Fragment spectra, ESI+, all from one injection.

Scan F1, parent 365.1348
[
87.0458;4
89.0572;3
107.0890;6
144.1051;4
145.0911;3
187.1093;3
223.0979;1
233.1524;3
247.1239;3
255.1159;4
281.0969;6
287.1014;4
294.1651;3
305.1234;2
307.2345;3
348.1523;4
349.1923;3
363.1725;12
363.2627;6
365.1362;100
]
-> Ion formula C20H22NaO5+; adduct and structure open. Another ion of the same compound would help confirm this. Retention time: 8.6 min.

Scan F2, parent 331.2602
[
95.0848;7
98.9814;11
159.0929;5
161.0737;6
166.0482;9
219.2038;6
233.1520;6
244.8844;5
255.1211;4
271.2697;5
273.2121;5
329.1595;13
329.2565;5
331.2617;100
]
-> Ion formula C20H36NaO2+; adduct and structure open. Another ion of the same compound would help confirm this. Retention time: 8.5 min.

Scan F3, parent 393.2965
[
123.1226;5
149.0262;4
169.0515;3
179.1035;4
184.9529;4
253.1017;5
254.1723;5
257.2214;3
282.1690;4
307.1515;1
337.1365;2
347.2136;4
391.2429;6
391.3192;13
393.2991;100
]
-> Best ion formula, uncertain: C24H41O4+. This scan alone may not settle the call. Retention time: 8.5 min.

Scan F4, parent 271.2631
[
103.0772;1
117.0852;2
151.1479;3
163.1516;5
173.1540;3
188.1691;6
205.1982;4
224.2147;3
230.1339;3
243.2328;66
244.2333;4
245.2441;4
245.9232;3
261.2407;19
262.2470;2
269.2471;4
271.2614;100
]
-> Ion C17H35O2+, likely [M+H]+ of C17H34O2; structure open. Retention time: 8.5 min.
Fragment ions: 173.1540: C10H21O2+; 243.2328: C15H31O2+; 271.2614: precursor
Structure candidates for C17H34O2 [M+H]+, most likely first: Ethyl pentadecanoate, CCCCCCCCCCCCCCC(=O)OCC 30%; something else 70%

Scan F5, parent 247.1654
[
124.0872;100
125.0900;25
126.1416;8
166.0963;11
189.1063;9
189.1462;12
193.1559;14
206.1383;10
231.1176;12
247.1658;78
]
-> Ion formula C12H19N6+; adduct and structure open. This scan alone may not settle the call. Retention time: 8.6 min.
Fragment ions: 124.0872: C6H10N3+; 206.1383: C10H16N5+; 247.1658: precursor

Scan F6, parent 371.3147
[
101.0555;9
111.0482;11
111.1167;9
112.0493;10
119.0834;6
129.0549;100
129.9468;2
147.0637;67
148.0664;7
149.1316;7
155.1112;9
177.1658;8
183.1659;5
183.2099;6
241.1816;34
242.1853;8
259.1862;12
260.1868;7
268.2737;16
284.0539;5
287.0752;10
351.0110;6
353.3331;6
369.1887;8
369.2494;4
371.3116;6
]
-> Ion formula C22H43O4+; adduct and structure open. This scan alone may not settle the call. Retention time: 8.4 min.
Fragment ions: 111.1167: C8H15+; 129.0549: C6H9O3+; 147.0637: C6H11O4+; 149.1316: C11H17+; 183.2099: C13H27+; 371.3116: precursor

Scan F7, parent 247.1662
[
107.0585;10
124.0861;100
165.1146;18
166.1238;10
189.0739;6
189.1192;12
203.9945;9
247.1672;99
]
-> Ion formula C12H19N6+; adduct and structure open. This scan alone may not settle the call. Retention time: 8.5 min.
Fragment ions: 124.0861: C6H10N3+; 165.1146: C8H13N4+; 247.1672: precursor

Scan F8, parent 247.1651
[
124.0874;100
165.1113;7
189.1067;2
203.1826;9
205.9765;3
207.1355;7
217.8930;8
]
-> Possibly a dimer of the ion at 124.0874. Formula candidates: C11H23N2O4+ (score 0.13, explains 53%). Retention time: 8.6 min.

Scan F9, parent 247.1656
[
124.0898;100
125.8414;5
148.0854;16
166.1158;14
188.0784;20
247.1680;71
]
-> Ion formula C12H19N6+; adduct and structure open. This scan alone may not settle the call. Some main peaks are unassigned, so the spectrum may be mixed. Retention time: 8.4 min.

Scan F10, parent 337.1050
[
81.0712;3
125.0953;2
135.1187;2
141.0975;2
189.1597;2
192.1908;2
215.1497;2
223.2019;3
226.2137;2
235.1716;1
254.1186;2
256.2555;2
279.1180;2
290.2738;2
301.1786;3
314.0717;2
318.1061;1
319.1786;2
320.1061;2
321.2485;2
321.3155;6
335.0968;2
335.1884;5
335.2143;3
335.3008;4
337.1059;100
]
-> Best ion formula, uncertain: C18H18NaO5+. This scan alone may not settle the call. Retention time: 8.6 min.

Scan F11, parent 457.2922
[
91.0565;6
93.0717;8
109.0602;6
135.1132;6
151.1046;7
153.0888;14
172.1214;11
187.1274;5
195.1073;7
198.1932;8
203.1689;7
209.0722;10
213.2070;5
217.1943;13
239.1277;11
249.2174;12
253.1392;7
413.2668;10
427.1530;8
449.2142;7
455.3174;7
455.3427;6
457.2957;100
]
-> Best ion formula, uncertain: C26H42NaO5+. Another ion of the same compound would help confirm this. Retention time: 8.6 min.

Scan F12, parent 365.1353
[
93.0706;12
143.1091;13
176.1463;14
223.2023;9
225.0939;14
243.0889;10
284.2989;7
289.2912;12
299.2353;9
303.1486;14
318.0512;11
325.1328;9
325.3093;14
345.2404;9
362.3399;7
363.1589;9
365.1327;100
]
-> Best ion formula, uncertain: C20H22NaO5+. Another ion of the same compound would help confirm this. Retention time: 8.5 min.

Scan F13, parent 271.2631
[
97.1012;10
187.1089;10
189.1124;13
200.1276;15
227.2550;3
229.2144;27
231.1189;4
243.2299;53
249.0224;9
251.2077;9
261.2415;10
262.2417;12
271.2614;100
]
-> [M+H]+ of C17H34O2; a weak lead is Ethyl pentadecanoate, CCCCCCCCCCCCCCC(=O)OCC or something close to it. Class: Fatty Acyls. Retention time: 8.5 min.
Fragment ions: 97.1012: C7H13+; 229.2144: C14H29O2+; 243.2299: C15H31O2+; 271.2614: precursor
Structure candidates for C17H34O2 [M+H]+, most likely first: Ethyl pentadecanoate, CCCCCCCCCCCCCCC(=O)OCC 35%; Isopropyl myristate, CCCCCCCCCCCCCC(=O)OC(C)C 27%; something else 38%

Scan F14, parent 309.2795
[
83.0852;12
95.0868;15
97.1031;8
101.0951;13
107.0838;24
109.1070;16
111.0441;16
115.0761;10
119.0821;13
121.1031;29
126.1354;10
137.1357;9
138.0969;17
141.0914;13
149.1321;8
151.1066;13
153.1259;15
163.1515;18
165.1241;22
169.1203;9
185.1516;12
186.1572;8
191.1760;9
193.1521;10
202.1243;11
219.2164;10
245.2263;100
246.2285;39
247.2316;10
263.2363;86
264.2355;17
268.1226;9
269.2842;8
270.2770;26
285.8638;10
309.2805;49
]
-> Likely the lipid FA 18:2 ethyl ester (C20H36O2, [M+H]+). Retention time: 8.6 min.

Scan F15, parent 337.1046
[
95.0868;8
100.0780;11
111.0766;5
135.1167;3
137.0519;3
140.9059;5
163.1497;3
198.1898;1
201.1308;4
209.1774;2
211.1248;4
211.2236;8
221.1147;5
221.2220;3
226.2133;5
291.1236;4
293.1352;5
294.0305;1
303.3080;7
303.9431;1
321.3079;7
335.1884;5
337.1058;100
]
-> Best ion formula, uncertain: C18H18NaO5+. This scan alone may not settle the call. Retention time: 8.5 min.

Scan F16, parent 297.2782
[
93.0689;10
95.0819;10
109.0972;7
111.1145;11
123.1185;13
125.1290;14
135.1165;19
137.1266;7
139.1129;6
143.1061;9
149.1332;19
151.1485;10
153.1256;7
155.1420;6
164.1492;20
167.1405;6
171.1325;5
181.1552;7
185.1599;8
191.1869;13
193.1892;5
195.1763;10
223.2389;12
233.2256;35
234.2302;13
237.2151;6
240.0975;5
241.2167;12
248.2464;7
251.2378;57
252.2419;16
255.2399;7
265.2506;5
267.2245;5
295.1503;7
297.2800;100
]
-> Tentatively the lipid FA 17:1 ethyl ester (C19H36O2, [M+H]+). Retention time: 8.6 min.

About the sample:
Source: Homo sapiens
Mass spectrometer: maXis
Preparation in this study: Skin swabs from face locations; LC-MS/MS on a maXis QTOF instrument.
Time: day 14, 88 hours after use
Treatment: Colgate facial cleanser
Material: facial skin swab
Project: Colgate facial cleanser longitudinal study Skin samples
